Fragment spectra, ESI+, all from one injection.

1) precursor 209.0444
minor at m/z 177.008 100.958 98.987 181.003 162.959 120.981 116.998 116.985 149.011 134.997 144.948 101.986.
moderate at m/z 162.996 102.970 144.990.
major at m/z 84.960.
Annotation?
Likely calcium adduct ion: CaC5H12N3O2Na+. Retention 835 s.

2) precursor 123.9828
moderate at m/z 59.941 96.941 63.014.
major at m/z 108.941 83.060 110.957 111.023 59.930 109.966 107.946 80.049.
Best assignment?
Formula: undetermined. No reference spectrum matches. Retention 836 s.

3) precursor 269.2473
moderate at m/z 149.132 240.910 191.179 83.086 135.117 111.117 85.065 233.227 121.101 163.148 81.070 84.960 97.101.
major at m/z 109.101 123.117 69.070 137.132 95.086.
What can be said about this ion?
Precursor loses 2 H2O to 233.227. Main product ions: 137.132 C10H17+, 123.117 C9H15+, 109.101 C8H13+, 69.070 C5H9+. C17H33O2+; most likely C17H32O2 as [M+H]+. No structure assigned. Retention 860 s.
Chance of each structure for C17H32O2 [M+H]+: CC(O)CC1C(C)(O)CCC2C(C)(C)CCCC21C: 16% | something else: 84%

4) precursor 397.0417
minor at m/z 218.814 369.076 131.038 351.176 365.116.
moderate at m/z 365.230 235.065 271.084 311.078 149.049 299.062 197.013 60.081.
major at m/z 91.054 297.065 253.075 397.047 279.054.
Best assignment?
Formula: undetermined. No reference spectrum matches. Retention 863 s.

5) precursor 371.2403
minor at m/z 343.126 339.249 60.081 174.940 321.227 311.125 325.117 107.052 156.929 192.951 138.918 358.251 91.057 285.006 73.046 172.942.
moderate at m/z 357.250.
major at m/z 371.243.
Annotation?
Formula: undetermined. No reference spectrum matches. Retention 867 s.

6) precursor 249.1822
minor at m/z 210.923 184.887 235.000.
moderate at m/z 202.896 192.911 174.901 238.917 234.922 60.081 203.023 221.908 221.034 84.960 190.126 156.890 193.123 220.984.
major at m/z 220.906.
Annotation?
Formula: undetermined. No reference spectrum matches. Retention 884 s.

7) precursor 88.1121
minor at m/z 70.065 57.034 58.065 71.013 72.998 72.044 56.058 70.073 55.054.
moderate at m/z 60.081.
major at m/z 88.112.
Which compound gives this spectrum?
Precursor loses C2H4 to 60.081. Assigned ions: 60.081 C3H10N+, 58.065 C3H8N+. C5H14N+; most likely C5H13N as [M+H]+. No structure assigned. Class: Organonitrogen compounds. Retention 885 s.
Chance of each structure for C5H13N [M+H]+: N-ethylpropan-1-amine, CCCNCC: 19% | N,N-Diethylmethylamine, CCN(C)CC: 10% | N-ethylpropan-2-amine, CCNC(C)C: 4% | Isoamylamine, CC(C)CCN: 4% | Pentylamine, CCCCCN: 4% | something else: 59%

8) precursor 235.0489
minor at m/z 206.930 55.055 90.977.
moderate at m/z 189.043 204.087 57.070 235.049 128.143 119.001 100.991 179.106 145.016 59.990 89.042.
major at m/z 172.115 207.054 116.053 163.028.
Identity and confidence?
Likely metal adduct ion. A better scan would help confirm this. Retention 915 s.

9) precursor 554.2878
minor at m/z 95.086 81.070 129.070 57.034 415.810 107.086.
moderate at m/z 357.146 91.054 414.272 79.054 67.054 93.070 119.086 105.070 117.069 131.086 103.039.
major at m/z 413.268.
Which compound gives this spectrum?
Precursor loses C2H8NO4P to 413.268. Formula: undetermined. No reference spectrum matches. Retention 929 s.

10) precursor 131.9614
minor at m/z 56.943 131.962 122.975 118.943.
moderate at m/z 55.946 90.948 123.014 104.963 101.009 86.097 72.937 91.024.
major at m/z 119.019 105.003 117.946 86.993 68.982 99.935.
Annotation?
Precursor loses CH4O to 99.935. Formula: undetermined. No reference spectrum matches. Retention 936 s.

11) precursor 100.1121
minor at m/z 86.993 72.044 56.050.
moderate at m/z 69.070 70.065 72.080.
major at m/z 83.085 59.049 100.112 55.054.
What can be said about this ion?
Precursor loses NH3 to 83.085, CH5N to 69.070, C2H7N to 55.054. C6H14N+; most likely C6H13N as [M+H]+. No structure assigned. Retention 954 s.
Chance of each structure for C6H13N [M+H]+: Cyclohexylamine, NC1CCCCC1: 43% | 1,2-dimethylcyclobutan-1-amine, CC1CCC1(C)N: 3% | something else: 54%

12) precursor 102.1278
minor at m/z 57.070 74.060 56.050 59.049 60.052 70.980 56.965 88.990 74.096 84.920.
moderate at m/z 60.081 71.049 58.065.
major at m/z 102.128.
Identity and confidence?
Precursor loses C2H4 to 74.096, C3H6 to 60.081, C2H7N to 57.070. Main product ions: 60.081 C3H10N+, 58.065 C3H8N+. Ion formula C6H16N+; adduct and structure open. Retention 958 s.

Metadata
Sample origin: Mus musculus
Mass spectrometer: Q Exactive HF
Material: pancreatic islets
Title: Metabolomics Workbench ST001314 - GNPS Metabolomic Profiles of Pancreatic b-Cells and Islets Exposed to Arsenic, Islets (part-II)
